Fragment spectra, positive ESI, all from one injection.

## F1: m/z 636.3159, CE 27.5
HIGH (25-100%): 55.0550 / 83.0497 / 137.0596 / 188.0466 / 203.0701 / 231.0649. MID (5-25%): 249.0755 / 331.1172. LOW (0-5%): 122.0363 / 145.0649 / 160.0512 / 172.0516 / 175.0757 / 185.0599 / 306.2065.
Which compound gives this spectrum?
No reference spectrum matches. Candidate ion formulas, none certain: C36H46NO9+ 0.36. Fragments with one fitting formula: 83.0497 C5H7O+.

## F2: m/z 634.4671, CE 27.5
HIGH (25-100%): 55.0551 [C4H7+] / 67.0550 [C5H7+] / 79.0548 [C6H7+] / 81.0705 [C6H9+] / 91.0547 [C7H7+] / 93.0703 [C7H9+] / 95.0859 [C7H11+] / 97.1016 [C7H13+] / 105.0702 [C8H9+] / 107.0858 [C8H11+] / 119.0857 [C9H11+] / 121.1012 [C9H13+] / 133.1010 [C10H13+] / 227.1275 [C12H19O4+] / 275.1999 [C18H27O2+] / 307.2264 [C19H31O3+] / 349.2373 [C21H33O4+] / 581.4197 [C37H57O5+ loss of 2 H2O + NH3].
Identity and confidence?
Ion formula probably C37H64NO7+.

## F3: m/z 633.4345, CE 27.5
HIGH (25-100%): 95.0860 [C7H11+] / 109.1014 [C8H13+] / 119.0856 [C9H11+] / 135.1167 [C10H15+] / 175.1481 [C13H19+] / 193.1585 [C13H21O+] / 211.1689 [C13H23O2+]. MID (5-25%): 67.0549 [C5H7+] / 69.0705 [C5H9+] / 81.0705 [C6H9+] / 83.0496 [C5H7O+] / 93.0704 [C7H9+] / 107.0858 [C8H11+] / 121.1012 [C9H13+] / 123.0805 [C8H11O+] / 133.1012 [C10H13+] / 137.0958 [C9H13O+] / 151.1477 [C11H19+].
What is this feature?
Ion formula probably C37H61O8+.

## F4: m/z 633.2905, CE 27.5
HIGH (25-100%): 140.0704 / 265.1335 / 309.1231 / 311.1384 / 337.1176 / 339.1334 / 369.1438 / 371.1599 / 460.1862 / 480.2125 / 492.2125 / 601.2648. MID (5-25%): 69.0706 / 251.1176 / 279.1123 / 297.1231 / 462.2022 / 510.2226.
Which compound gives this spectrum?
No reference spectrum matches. No formula scored well. Losses from the precursor: CH4O to 601.2648. Fragments with one fitting formula: 69.0706 C5H9+.

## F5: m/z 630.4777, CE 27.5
HIGH (25-100%): 57.0707 [C4H9+] / 89.0602 [C4H9O2+] / 133.0859 [C6H13O3+]. MID (5-25%): 71.0862 [C5H11+] / 73.0654 [C4H9O+] / 85.1017 [C6H13+] / 87.0446 [C4H7O2+] / 117.0911 [C6H13O2+] / 177.1120 [C8H17O4+] / 243.2316 [C15H31O2+] / 287.2578 [C17H35O3+] / 613.4517 [C31H65O11+ loss of NH3] / 630.4800 [precursor]. LOW (0-5%): 97.1016 [C7H13+] / 107.0705 [C4H11O3+] / 130.0861 / 199.2052 [C13H27O+] / 221.1370.
What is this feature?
[M+NH4]+ of C31H64O11; a weak lead is CCCCCCCCCCCOCCOCCOCCOCCOCCOCCOCCOCCOCCOCCO or something close to it. Likely class: Organooxygen compounds.
Possible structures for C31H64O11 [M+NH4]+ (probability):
- CCCCCCCCCCCOCCOCCOCCOCCOCCOCCOCCOCCOCCOCCO 0.60
- not listed 0.40

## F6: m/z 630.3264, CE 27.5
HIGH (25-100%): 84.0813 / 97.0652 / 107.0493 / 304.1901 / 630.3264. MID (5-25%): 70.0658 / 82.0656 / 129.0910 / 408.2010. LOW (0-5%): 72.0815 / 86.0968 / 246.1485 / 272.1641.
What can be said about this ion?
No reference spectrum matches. Candidate ion formulas, none certain: C34H48NO10+ 0.66. Under C34H48NO10+: assigned ions: 408.2010 C21H30NO7+, 304.1901 C18H26NO3+, 272.1641 C17H22NO2+, 129.0910 C7H13O2+, 107.0493 C7H7O+, 97.0652 C6H9O+.

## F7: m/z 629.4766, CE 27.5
HIGH (25-100%): 67.0549 [C5H7+] / 71.0862 [C5H11+] / 79.0548 [C6H7+] / 81.0704 [C6H9+] / 91.0546 [C7H7+] / 93.0702 [C7H9+] / 95.0860 [C7H11+] / 99.0806 [C6H11O+] / 105.0702 [C8H9+] / 107.0857 [C8H11+] / 119.0854 [C9H11+] / 121.1012 [C9H13+] / 135.1166 [C10H15+] / 179.1428 [C12H19O+] / 277.2158 [C18H29O2+] / 335.2571 / 351.2526 [C21H35O4+] / 611.4661 [C39H63O5+ loss of H2O].
What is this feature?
Ion formula probably C39H65O6+.

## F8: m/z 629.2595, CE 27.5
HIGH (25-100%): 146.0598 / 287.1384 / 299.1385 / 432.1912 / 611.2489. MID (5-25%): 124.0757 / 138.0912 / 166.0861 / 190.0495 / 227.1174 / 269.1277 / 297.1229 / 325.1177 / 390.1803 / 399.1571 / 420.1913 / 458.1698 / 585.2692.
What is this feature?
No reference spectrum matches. Candidate ion formulas, none certain: C34H37N4O8+ 0.28. Losses from the precursor: H2O to 611.2489. Fragments with one fitting formula: 124.0757 C7H10NO+.

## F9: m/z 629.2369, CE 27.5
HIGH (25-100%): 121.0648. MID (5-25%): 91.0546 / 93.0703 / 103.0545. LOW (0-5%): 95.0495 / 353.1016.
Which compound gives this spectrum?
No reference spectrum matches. Candidate ion formulas, none certain: C36H37O10+ 0.62. Top candidate: [M+H]+ of C36H36O10. Under C36H37O10+: peaks explained: 121.0648 C8H9O+, 103.0545 C8H7+, 93.0703 C7H9+, 91.0546 C7H7+.

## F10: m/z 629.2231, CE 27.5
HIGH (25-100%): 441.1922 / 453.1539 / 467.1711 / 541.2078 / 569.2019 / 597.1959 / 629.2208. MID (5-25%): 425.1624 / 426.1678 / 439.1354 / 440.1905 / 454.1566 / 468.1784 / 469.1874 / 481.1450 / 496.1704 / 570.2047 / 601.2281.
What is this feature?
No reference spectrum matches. No formula scored well. Losses from the precursor: CO to 601.2281, C2H4O2 to 569.2019, C6H10O5 to 467.1711.

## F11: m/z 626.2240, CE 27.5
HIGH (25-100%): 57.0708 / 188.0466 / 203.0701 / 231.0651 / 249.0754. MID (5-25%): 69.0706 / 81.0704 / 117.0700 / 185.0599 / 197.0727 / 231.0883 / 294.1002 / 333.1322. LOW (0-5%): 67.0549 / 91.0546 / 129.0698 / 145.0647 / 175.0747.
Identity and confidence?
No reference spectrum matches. No formula scored well. Fragments with one fitting formula: 117.0700 C9H9+, 81.0704 C6H9+, 69.0706 C5H9+.

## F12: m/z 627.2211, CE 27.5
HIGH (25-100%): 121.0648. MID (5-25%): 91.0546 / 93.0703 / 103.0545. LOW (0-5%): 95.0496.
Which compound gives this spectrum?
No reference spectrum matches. No formula scored well. Fragments with one fitting formula: 121.0648 C8H9O+, 103.0545 C8H7+, 93.0703 C7H9+, 91.0546 C7H7+.

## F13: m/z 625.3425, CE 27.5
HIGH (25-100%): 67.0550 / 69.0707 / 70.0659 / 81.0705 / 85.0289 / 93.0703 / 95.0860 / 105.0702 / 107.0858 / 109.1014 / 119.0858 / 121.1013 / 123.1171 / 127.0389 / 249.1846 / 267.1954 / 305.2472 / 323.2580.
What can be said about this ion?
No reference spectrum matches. No formula scored well. Fragments with one fitting formula: 127.0389 C6H7O3+, 123.1171 C9H15+, 121.1013 C9H13+, 119.0858 C9H11+, 109.1014 C8H13+, 107.0858 C8H11+, 105.0702 C8H9+, 95.0860 C7H11+, 93.0703 C7H9+, 85.0289 C4H5O2+, 81.0705 C6H9+, 70.0659 C4H8N+, 69.0707 C5H9+, 67.0550 C5H7+.

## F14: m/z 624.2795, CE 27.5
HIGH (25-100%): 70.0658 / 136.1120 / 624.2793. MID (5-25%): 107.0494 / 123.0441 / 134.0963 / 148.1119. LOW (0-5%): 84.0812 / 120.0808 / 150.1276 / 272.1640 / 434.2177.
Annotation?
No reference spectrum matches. Candidate ion formulas, none certain: C34H42NO10+ 0.52. Under C34H42NO10+: fragment formulas: 272.1640 C17H22NO2+, 148.1119 C10H14N+, 136.1120 C9H14N+, 134.0963 C9H12N+, 123.0441 C7H7O2+, 107.0494 C7H7O+, 70.0658 C4H8N+.

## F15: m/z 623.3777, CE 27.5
HIGH (25-100%): 55.0550 [C4H7+] / 67.0549 [C5H7+] / 69.0342 [C4H5O+] / 79.0548 [C6H7+] / 81.0340 [C5H5O+] / 81.0704 [C6H9+] / 91.0546 [C7H7+] / 93.0702 [C7H9+] / 95.0858 [C7H11+] / 105.0700 [C8H9+] / 109.1013 [C8H13+] / 229.1428 [C12H21O4+] / 605.3660. MID (5-25%): 83.0497 [C5H7O+] / 107.0857 [C8H11+] / 119.0856 [C9H11+] / 133.1009 [C10H13+] / 173.1169 [C9H17O3+].
What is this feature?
Ion formula probably C34H55O10+.

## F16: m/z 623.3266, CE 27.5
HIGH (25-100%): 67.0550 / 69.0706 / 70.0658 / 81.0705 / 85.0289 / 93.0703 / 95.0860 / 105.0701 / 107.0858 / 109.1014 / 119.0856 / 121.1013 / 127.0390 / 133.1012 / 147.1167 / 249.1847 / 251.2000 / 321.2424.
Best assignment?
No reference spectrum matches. No formula scored well. Fragments with one fitting formula: 147.1167 C11H15+, 133.1012 C10H13+, 127.0390 C6H7O3+, 121.1013 C9H13+, 119.0856 C9H11+, 109.1014 C8H13+, 107.0858 C8H11+, 105.0701 C8H9+, 95.0860 C7H11+, 93.0703 C7H9+, 85.0289 C4H5O2+, 81.0705 C6H9+, 70.0658 C4H8N+, 69.0706 C5H9+, 67.0550 C5H7+.

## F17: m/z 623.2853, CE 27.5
HIGH (25-100%): 623.2852 [precursor]. MID (5-25%): 405.2075 / 417.1646 [C33H21+] / 432.1935 [C25H26N3O4+ loss of C11H13NO2] / 433.2010 [C27H29O5+ loss of C9H10N4O] / 519.2385 [C32H31N4O3+ loss of C4H8O3] / 563.2645 [C34H35N4O4+ loss of C2H4O2] / 579.2587 [C34H35N4O5+ loss of C2H4O]. LOW (0-5%): 389.1764 / 391.1905 [C25H27O4+] / 403.1951 / 418.1716 / 419.1827 / 431.1822 / 445.2026 / 463.2140 / 476.2193 [C27H30N3O5+ loss of C9H9NO] / 477.2337 [C35H29N2+ loss of CH10N2O6].
Annotation?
Ion formula probably C36H39N4O6+.

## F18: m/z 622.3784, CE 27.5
HIGH (25-100%): 67.0549 [C5H7+] / 69.0342 [C4H5O+] / 81.0340 [C5H5O+] / 81.0704 [C6H9+] / 95.0859 [C7H11+] / 97.0287 [C5H5O2+] / 99.0443 [C5H7O2+] / 109.0286 [C6H5O2+] / 127.0389 [C6H7O3+] / 425.2888 [C24H41O6+ loss of C6H15NO6]. MID (5-25%): 55.0186 [C3H3O+] / 71.0498 [C4H7O+] / 85.0288 [C4H5O2+] / 93.0703 [C7H9+] / 109.1014 [C8H13+] / 145.0493 [C6H9O4+] / 263.2365 [C18H31O+] / 407.2782.
What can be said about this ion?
[M+NH4]+ of C30H52O12; a weak lead is CCCCCC=CCC=CCCCCCCCC(=O)OCC1OC(OC2OC(CO)C(O)C(O)C2O)C(O)C(O)C1O or something close to it.
Possible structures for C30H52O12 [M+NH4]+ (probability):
- CCCCCC=CCC=CCCCCCCCC(=O)OCC1(OC2OC(CO)C(O)C(O)C2O)OC(CO)C(O)C1O 0.06
- CCCCCC=CCC=CCCCCCCCC(=O)OCC1OC(OC2(CO)OC(CO)C(O)C2O)C(O)C(O)C1O 0.06
- CCCCCC=CCC=CCCCCCCCC(=O)OCC1OC(CO)(OC2OC(CO)C(O)C(O)C2O)C(O)C1O 0.03
- CCCCCC=CCC=CCCCCCCCC(=O)OCC1OC(OC2OC(CO)C(O)C(O)C2O)C(O)C(O)C1O 0.03
- not listed 0.82

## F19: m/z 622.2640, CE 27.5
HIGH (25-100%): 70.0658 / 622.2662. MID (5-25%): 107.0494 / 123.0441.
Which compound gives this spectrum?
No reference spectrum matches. Candidate ion formulas, none certain: C34H40NO10+ 0.78. Under C34H40NO10+: assigned ions: 123.0441 C7H7O2+, 107.0494 C7H7O+, 70.0658 C4H8N+.

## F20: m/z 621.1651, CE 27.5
HIGH (25-100%): 85.0289 [C4H5O2+] / 217.0491 [C12H9O4+] / 219.0290 [C11H7O5+] / 229.0493 [C13H9O4+] / 243.0652 [C14H11O4+] / 247.0602 [C13H11O5+] / 259.0598 [C14H11O5+] / 271.0602 [C15H11O5+] / 277.0705 [C14H13O6+] / 301.0703 [C16H13O6+] / 313.0701 [C17H13O6+] / 325.0707 [C18H13O6+] / 343.0809 / 361.0916 [C18H17O8+] / 379.1029 [C18H19O9+] / 445.1120 [C22H21O10+ loss of C3H12O8] / 465.1024. MID (5-25%): 261.0392 [C13H9O6+].
What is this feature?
Ion formula probably C25H33O18+.

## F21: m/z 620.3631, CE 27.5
HIGH (25-100%): 67.0549 [C5H7+] / 69.0342 [C4H5O+] / 79.0548 [C6H7+] / 81.0340 [C5H5O+] / 81.0704 [C6H9+] / 93.0703 [C7H9+] / 95.0859 [C7H11+] / 97.0287 [C5H5O2+] / 99.0444 [C5H7O2+] / 109.0286 [C6H5O2+] / 127.0390 [C6H7O3+] / 423.2737 [C24H39O6+ loss of C6H15NO6]. MID (5-25%): 55.0186 [C3H3O+] / 107.0858 [C8H11+] / 109.1013 [C8H13+] / 121.1012 [C9H13+] / 145.0493 [C6H9O4+] / 261.2210 [C18H29O+].
Annotation?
[M+NH4]+ of C30H50O12; a weak lead is CCC=CCC=CCC=CCCCCCCCC(=O)OCC1OC(CO)(OC2OC(CO)C(O)C(O)C2O)C(O)C1O or something close to it.
Possible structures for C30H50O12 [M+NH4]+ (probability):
- CCC=CCC=CCC=CCCCCCCCC(=O)OCC1OC(CO)(OC2OC(CO)C(O)C(O)C2O)C(O)C1O 0.08
- CCC=CCC=CCC=CCCCCCCCC(=O)OCC1OC(OC2(CO)OC(CO)C(O)C2O)C(O)C(O)C1O 0.07
- CCC=CCC=CCC=CCCCCCCCC(=O)OCC1(OC2OC(CO)C(O)C(O)C2O)OC(CO)C(O)C1O 0.07
- not listed 0.78

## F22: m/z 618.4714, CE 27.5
HIGH (25-100%): 55.0550 [C4H7+] / 67.0549 [C5H7+] / 69.0705 [C5H9+] / 79.0548 [C6H7+] / 81.0704 [C6H9+] / 91.0546 [C7H7+] / 93.0702 [C7H9+] / 95.0859 [C7H11+] / 105.0701 [C8H9+] / 107.0857 [C8H11+] / 109.1014 [C8H13+] / 119.0856 [C9H11+] / 121.1012 [C9H13+] / 133.1010 [C10H13+] / 147.1167 [C11H15+] / 323.2211 [C19H31O4+] / 335.2574 [C21H35O3+]. MID (5-25%): 583.4352 [C37H59O5+ loss of H2O + NH3].
What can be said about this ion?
Ion formula probably C37H64NO6+.

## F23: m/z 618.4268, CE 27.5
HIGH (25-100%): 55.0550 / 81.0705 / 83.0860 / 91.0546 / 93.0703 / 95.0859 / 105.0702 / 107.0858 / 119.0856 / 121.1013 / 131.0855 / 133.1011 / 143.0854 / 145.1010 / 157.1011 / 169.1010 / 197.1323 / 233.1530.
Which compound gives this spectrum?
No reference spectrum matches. Candidate ion formulas, none certain: C36H61NO5P+ 0.18. Fragments with one fitting formula: 169.1010 C13H13+, 157.1011 C12H13+, 145.1010 C11H13+, 143.0854 C11H11+, 133.1011 C10H13+, 131.0855 C10H11+, 121.1013 C9H13+, 119.0856 C9H11+, 107.0858 C8H11+, 105.0702 C8H9+, 95.0859 C7H11+, 93.0703 C7H9+, 91.0546 C7H7+, 83.0860 C6H11+, 81.0705 C6H9+.

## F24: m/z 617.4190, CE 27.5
HIGH (25-100%): 55.0550 [C4H7+] / 81.0705 [C6H9+] / 83.0861 [C6H11+] / 93.0704 [C7H9+] / 95.0858 [C7H11+] / 105.0702 [C8H9+] / 107.0858 [C8H11+] / 119.0857 [C9H11+] / 121.1013 [C9H13+] / 145.1009 [C11H13+] / 157.1009 [C12H13+] / 165.0909 [C10H13O2+] / 221.1534 [C14H21O2+] / 617.4197 [precursor]. MID (5-25%): 91.0547 [C7H7+] / 123.0804 [C8H11O+] / 131.0855 [C10H11+] / 599.4100 [C40H55O4+ loss of H2O].
What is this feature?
Likely formula C40H56O5 ([M+H]+, ion C40H57O5+).

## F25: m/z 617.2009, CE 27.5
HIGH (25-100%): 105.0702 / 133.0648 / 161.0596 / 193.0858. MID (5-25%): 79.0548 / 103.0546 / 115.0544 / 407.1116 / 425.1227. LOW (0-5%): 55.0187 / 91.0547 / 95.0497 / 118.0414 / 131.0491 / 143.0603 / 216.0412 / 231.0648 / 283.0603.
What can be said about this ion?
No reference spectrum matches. Candidate ion formulas, none certain: C34H33O11+ 0.75. Top candidate: [M+H]+ of C34H32O11. Under C34H33O11+: fragment formulas: 425.1227 C23H21O8+, 407.1116 C23H19O7+, 231.0648 C13H11O4+, 193.0858 C11H13O3+, 161.0596 C10H9O2+, 133.0648 C9H9O+, 115.0544 C9H7+, 105.0702 C8H9+, 103.0546 C8H7+, 79.0548 C6H7+.

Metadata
Organism listed for the study: Coriandrum sativum
MS platform: Q Exactive
Title: Reference metabolome of Coriandrum sativum, several tissues, redundant spectra removed
